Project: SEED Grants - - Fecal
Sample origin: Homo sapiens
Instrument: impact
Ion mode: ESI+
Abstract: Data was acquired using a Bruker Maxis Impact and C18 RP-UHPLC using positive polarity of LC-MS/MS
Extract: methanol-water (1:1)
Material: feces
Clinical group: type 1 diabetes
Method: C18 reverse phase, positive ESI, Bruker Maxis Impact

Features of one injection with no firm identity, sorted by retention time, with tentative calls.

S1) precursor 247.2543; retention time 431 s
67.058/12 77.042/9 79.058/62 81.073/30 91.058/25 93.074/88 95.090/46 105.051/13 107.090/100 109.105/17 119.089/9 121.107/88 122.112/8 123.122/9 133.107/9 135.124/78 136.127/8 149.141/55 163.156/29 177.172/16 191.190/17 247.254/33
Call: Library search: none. No confident formula. Mass differences fit C4H8 to 191.190.

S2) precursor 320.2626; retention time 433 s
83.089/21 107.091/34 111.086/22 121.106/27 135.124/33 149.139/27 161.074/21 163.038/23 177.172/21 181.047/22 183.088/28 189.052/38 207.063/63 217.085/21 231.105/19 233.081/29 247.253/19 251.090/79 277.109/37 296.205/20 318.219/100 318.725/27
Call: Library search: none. No confident formula. Low-mass fragments fit 149.139 C5H17N4O+.

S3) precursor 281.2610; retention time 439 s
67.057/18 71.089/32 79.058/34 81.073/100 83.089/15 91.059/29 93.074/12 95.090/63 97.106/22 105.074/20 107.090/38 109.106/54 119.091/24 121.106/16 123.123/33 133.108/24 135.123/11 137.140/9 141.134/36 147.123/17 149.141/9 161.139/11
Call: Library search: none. No confident formula.

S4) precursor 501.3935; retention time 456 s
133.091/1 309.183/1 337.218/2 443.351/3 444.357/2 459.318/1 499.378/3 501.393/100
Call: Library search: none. Tentative formulas, best first: C32H53O4+ 0.23.

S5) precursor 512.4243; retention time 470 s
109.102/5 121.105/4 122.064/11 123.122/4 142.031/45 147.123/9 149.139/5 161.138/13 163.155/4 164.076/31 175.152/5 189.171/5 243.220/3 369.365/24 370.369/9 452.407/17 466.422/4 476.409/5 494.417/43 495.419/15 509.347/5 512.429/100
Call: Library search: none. No confident formula. Mass differences fit H2O to 494.417, C2H4O2 to 452.407. Low-mass fragments fit 163.155 C6H19N4O+, 149.139 C5H17N4O+, 109.102 C8H13+.

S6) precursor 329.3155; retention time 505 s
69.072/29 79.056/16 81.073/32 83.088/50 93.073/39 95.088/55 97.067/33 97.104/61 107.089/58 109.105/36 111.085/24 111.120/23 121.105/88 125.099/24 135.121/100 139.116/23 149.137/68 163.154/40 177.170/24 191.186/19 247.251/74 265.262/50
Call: Ion formula probably C19H41N2O2+. This spectrum alone may not be enough to confirm it. Some main peaks are unassigned, so the spectrum may be mixed.

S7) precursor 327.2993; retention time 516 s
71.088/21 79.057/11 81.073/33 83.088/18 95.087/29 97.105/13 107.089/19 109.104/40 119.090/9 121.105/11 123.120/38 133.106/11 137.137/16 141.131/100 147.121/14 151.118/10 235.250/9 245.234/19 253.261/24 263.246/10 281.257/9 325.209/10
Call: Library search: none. No confident formula. Low-mass fragments fit 95.087 C7H11+.

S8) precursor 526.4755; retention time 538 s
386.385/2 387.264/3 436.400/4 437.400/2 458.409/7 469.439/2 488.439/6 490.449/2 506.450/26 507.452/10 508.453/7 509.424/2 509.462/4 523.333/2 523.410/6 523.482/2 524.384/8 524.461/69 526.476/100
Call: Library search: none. Tentative formulas, best first: C34H60N3O+ 0.16. Mass differences fit C5H8 to 458.409.

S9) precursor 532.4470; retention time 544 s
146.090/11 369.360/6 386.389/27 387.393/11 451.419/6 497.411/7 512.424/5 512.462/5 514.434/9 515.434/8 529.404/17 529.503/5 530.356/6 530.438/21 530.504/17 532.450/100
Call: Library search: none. No confident formula. Mass differences fit H2O to 514.434, H2O + NH3 to 497.411, C6H10O4 to 386.389.

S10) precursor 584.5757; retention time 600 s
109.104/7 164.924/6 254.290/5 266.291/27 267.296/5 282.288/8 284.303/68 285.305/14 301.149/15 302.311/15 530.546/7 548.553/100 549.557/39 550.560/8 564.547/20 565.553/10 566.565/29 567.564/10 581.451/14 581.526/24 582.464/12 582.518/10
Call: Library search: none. No confident formula. Mass differences fit H2O to 566.565, 2 H2O to 548.553.

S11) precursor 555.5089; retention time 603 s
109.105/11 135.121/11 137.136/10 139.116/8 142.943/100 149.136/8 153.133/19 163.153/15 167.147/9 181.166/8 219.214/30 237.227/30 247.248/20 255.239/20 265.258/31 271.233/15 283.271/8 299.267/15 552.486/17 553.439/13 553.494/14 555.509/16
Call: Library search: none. No confident formula.

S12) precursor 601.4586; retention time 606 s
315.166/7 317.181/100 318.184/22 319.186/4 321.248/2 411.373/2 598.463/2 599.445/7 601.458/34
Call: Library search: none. Tentative formulas, best first: C36H61N2O5+ 0.26.

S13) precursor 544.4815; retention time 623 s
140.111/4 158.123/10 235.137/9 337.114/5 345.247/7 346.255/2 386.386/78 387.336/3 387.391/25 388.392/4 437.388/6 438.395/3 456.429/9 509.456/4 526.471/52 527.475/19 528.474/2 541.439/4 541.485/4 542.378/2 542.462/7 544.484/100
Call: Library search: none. Tentative formulas, best first: C34H62N3O2+ 0.32. Mass differences fit H2O to 526.471.

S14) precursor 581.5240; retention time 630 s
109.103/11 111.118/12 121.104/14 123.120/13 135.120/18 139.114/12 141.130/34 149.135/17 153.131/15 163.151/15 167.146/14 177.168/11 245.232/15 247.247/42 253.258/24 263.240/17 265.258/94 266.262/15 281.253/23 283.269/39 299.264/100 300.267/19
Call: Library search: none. No confident formula. Low-mass fragments fit 111.118 C8H15+, 109.103 C8H13+.

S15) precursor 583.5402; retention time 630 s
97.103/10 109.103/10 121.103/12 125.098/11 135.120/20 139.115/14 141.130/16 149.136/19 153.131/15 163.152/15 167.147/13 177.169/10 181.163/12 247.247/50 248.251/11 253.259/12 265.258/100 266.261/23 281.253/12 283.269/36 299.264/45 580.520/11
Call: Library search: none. No confident formula. Low-mass fragments fit 121.103 C9H13+, 109.103 C8H13+, 97.103 C7H13+.

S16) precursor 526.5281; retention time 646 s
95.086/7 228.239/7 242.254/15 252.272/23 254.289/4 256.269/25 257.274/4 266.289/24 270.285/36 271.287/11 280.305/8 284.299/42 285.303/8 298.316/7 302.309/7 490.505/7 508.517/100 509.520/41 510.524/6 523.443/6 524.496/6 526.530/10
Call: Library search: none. No confident formula. Mass differences fit H2O to 508.517. Low-mass fragments fit 95.086 C7H11+.

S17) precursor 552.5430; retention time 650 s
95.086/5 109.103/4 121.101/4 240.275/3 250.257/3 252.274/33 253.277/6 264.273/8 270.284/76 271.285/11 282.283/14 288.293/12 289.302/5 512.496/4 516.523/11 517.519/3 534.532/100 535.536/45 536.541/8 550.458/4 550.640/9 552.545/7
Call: Composition C35H70NO3+; not identified further.

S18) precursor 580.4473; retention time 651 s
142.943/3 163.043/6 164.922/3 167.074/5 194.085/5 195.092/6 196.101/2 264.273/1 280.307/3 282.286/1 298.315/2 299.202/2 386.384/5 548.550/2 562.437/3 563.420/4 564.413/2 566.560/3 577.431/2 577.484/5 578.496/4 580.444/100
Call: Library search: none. Tentative formulas, best first: C36H58N3O3+ 0.38. Mass differences fit NH3 to 563.420, H2O to 562.437.

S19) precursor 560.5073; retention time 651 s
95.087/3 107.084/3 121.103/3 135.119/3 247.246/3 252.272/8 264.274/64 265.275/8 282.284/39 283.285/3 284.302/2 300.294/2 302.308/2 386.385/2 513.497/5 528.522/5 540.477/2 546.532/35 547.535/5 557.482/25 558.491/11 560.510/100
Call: Ion formula probably C36H66NO3+. Some main peaks are unassigned, so the spectrum may be mixed.

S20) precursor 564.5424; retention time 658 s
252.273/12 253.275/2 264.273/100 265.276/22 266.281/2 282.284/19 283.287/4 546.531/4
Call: Ion formula probably C36H70NO3+. A better scan would help confirm this. Some main peaks are unassigned, so the spectrum may be mixed.

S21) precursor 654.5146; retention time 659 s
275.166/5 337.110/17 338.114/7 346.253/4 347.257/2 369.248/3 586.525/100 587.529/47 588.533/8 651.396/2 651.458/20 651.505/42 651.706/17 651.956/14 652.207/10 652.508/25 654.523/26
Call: Reads as inorganic or metal-containing ion.

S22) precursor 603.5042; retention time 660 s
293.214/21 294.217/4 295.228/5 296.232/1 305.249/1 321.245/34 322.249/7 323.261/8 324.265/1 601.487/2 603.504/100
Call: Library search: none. Tentative formulas, best first: C38H67O5+ 0.12.
